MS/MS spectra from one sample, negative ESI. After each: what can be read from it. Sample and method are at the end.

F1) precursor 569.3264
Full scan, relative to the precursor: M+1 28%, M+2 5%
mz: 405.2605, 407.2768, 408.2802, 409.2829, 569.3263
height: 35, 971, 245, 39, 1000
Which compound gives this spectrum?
Precursor loses C6H10O5 to 407.2768. Formula candidates: C30H50O8P- (score 0.50, explains 100%). Top candidate: [M-H]- of C30H51O8P. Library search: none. Elutes at 399 s. Energy setting: 15.

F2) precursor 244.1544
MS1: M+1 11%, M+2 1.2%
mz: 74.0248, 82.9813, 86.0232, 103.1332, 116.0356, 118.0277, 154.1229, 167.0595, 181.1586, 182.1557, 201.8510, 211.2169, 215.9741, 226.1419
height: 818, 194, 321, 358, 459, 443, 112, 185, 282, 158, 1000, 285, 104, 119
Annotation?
No formula scored well. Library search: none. Elutes at 404 s. Energy setting: 15.

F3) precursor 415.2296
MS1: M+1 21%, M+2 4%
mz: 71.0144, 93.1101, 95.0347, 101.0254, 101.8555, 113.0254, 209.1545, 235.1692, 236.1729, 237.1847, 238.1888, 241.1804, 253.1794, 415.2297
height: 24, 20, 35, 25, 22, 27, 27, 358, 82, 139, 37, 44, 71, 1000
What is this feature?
Precursor loses C6H10O5 to 253.1794. Formula candidates: C16H35N2O10- (score 0.14, explains 85%). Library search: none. Elutes at 408 s. Energy setting: 15.

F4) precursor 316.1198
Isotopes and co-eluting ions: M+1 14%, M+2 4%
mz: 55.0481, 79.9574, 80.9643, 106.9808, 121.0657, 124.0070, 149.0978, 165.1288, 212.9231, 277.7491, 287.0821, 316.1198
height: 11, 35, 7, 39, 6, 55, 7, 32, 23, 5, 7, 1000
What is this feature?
Ion C14H22NO5S-, likely [M-H]- of C14H23NO5S; structure open. This scan alone may not settle the call. Confidence 0.87. Elutes at 413 s. Energy setting: 15.
Peak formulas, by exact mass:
80.9643 = HO3S-
106.9808 = C2H3O3S-
121.0657 = C8H9O-
124.0070 = C2H6NO3S-
149.0978 = C10H13O-
165.1288 = C11H17O-
316.1198 = C14H22NO5S- precursor

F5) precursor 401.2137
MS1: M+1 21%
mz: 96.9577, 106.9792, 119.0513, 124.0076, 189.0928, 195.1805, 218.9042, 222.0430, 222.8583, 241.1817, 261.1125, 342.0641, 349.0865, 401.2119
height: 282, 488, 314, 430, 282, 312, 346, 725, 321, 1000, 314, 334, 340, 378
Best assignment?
No formula scored well. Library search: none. Elutes at 423 s. Energy setting: 15.

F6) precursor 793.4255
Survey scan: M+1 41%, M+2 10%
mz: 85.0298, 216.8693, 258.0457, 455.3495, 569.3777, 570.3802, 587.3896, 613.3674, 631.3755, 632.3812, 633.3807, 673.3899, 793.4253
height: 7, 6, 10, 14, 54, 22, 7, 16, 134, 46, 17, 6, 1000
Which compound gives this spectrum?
Precursor loses C6H10O5 to 631.3755, C6H12O6 to 613.3674. No formula scored well. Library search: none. Elutes at 425 s. Energy setting: 15.

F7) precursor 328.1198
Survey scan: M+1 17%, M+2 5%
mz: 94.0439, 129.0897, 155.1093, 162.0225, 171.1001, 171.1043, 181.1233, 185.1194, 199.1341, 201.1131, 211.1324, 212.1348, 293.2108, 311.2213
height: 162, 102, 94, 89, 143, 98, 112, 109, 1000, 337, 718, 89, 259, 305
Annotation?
No formula scored well. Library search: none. Elutes at 432 s. Energy setting: 15.

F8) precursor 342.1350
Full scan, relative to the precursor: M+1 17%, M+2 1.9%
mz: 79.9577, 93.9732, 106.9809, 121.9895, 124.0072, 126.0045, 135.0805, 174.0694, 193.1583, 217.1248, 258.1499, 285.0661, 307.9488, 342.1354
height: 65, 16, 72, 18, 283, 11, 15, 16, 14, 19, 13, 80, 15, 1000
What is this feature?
Formula candidates: C16H24NO5S- (score 0.09, explains 77%). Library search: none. Elutes at 462 s. Energy setting: 15.

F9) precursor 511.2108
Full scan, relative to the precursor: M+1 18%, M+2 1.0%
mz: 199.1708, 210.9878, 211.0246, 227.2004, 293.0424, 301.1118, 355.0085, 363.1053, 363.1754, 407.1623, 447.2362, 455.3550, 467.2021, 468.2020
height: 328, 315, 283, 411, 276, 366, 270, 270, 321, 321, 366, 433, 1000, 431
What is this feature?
Precursor loses HNCO to 468.2020. No formula scored well. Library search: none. Elutes at 489 s. Energy setting: 15.

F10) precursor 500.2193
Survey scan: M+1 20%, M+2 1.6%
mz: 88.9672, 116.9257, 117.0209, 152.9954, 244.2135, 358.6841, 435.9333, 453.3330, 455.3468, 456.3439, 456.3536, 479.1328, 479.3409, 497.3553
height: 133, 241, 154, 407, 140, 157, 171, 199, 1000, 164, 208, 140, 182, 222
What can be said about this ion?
Reads as multiply charged ion. This ion alone may not settle the call. Confidence 0.90. Elutes at 494 s. Energy setting: 15.

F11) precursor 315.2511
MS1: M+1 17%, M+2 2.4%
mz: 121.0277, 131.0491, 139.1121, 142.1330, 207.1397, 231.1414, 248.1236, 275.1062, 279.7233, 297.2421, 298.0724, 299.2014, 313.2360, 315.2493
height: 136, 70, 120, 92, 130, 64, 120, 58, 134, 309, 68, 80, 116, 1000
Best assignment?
Precursor loses H2O to 297.2421. No formula scored well. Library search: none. Elutes at 495 s. Energy setting: 15.

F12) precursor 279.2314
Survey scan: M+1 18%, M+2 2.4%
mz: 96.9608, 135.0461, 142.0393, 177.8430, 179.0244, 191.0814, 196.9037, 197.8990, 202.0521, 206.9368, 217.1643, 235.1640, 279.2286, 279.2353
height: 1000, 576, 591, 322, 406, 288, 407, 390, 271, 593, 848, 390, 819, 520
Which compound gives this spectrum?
Ion formula probably C18H31O2-. May be an in-source fragment. Some main peaks are unassigned, so the spectrum may be mixed. Elutes at 510 s. Energy setting: 15.

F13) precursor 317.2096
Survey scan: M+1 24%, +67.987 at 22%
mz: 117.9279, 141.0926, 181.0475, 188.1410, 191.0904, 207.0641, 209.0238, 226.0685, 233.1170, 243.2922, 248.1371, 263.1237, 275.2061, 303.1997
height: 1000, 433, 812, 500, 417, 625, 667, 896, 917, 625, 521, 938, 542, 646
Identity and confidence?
Ion formula probably C18H30NaO3-. This ion alone may not settle the call. Some main peaks are unassigned, so the spectrum may be mixed. Elutes at 513 s. Energy setting: 15.

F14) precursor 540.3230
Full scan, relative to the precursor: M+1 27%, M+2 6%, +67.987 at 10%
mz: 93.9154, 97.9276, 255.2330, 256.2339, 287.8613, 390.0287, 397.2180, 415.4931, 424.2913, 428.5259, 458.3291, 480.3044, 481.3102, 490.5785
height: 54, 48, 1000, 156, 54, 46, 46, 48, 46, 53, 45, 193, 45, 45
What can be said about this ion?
Precursor loses C2H4O2 to 480.3044. Formula candidates: C34H42N3O3- (score 0.19, explains 49%). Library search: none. Elutes at 514 s. Energy setting: 15.

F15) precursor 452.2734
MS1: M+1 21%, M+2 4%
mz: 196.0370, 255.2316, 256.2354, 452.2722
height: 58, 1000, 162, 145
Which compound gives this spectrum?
Likely the lipid LPE 16:0 (C21H44NO7P, [M-H]-). Confidence 0.78. Elutes at 519 s. Energy setting: 15.
Peak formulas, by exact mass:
196.0370 = C5H11NO5P-
255.2316 = C16H31O2-

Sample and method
MS platform: Waters SYNAPT G2-S
